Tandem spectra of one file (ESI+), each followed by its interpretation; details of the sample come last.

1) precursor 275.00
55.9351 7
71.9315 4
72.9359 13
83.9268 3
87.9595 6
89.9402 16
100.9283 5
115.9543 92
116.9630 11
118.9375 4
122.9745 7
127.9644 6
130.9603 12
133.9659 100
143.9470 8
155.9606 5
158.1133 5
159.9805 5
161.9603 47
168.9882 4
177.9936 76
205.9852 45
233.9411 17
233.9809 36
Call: Reads as inorganic or metal-containing ion. Observed at 1.5 min.

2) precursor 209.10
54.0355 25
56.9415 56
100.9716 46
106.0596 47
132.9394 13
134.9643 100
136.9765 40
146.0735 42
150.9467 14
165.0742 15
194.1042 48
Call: Reads as inorganic or metal-containing ion. This scan alone may not settle the call. Observed at 1.5 min.

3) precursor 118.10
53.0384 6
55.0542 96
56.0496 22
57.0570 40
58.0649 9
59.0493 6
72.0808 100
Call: Fragments with one fitting formula: 59.0493 C3H7O+. Observed at 1.5 min.

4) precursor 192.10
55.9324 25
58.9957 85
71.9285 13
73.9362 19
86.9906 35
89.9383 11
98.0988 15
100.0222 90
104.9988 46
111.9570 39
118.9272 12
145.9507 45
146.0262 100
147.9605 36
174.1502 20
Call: Reads as inorganic or metal-containing ion. This scan alone may not settle the call. Observed at 1.5 min.

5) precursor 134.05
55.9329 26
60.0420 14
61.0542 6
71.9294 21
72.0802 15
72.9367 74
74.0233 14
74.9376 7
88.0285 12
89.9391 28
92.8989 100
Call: Reads as inorganic or metal-containing ion. The spectrum may be mixed. Observed at 1.5 min.

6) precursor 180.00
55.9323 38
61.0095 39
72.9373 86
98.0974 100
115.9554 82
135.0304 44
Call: Reads as inorganic or metal-containing ion. This scan alone may not settle the call. Observed at 1.5 min.

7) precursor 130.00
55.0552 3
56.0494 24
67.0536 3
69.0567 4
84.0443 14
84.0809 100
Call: Reads as inorganic or metal-containing ion. This scan alone may not settle the call. Observed at 1.5 min.

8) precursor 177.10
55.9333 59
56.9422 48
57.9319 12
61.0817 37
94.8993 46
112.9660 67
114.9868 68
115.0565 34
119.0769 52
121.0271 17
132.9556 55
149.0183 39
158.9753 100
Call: Reads as inorganic or metal-containing ion. This scan alone may not settle the call. Observed at 1.5 min.

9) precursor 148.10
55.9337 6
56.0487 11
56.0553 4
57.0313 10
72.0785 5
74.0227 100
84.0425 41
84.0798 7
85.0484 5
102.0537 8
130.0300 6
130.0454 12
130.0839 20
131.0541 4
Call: Reads as inorganic or metal-containing ion. This scan alone may not settle the call. Observed at 1.5 min.

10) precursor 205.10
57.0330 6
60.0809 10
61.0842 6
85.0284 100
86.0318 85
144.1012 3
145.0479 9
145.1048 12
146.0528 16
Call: Reads as inorganic or metal-containing ion. This scan alone may not settle the call. Observed at 1.5 min.

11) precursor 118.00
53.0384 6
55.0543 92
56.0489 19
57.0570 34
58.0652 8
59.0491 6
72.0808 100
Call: Reads as inorganic or metal-containing ion. This scan alone may not settle the call. Observed at 1.5 min.

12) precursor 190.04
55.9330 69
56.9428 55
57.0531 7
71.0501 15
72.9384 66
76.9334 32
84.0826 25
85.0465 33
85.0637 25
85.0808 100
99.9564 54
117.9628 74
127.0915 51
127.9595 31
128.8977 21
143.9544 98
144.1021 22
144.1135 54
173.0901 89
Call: Reads as inorganic or metal-containing ion. This scan alone may not settle the call. Observed at 1.5 min.

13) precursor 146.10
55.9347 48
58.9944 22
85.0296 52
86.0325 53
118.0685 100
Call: Reads as inorganic or metal-containing ion. This scan alone may not settle the call. Observed at 1.5 min.

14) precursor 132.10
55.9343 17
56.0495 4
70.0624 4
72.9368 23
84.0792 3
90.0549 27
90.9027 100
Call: Fragments with one fitting formula: 90.0549 C3H8NO2+. Observed at 1.5 min.

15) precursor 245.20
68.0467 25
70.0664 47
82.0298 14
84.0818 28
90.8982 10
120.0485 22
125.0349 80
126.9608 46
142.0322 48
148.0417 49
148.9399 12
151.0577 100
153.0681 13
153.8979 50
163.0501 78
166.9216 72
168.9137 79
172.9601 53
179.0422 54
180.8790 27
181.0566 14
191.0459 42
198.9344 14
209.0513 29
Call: Reads as inorganic or metal-containing ion. This scan alone may not settle the call. Observed at 1.5 min.

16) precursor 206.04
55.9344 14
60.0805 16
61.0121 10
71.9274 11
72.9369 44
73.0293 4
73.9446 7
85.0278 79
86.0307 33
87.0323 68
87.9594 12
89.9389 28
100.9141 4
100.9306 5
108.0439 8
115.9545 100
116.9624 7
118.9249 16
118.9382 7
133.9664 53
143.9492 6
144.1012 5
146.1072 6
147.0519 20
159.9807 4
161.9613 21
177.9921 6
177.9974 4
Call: Reads as inorganic or metal-containing ion. Observed at 1.5 min.

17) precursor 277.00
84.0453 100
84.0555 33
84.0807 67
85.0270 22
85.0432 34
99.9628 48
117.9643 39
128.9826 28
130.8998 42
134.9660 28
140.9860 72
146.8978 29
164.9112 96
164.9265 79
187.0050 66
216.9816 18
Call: Reads as inorganic or metal-containing ion. This scan alone may not settle the call. Observed at 1.5 min.

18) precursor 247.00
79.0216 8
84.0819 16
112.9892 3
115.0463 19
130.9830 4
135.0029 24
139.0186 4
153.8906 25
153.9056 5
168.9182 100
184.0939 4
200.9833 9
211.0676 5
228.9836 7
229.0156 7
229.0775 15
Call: Reads as inorganic or metal-containing ion. This scan alone may not settle the call. Observed at 1.5 min.

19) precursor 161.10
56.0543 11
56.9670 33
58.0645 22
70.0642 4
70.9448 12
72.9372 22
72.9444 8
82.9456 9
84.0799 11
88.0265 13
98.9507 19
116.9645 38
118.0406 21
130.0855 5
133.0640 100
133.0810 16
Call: Reads as inorganic or metal-containing ion. This scan alone may not settle the call. Observed at 1.5 min.

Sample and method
Sample origin: Mus musculus
Acquired on: ABI Sciex 5600 TripleTOF
Study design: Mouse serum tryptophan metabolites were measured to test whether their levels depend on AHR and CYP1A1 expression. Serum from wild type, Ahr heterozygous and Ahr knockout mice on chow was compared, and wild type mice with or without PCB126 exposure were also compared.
Genotype: Ahr heterozygous (Ahr+/-)
Treatment: none (chow diet)
Material: serum
Sample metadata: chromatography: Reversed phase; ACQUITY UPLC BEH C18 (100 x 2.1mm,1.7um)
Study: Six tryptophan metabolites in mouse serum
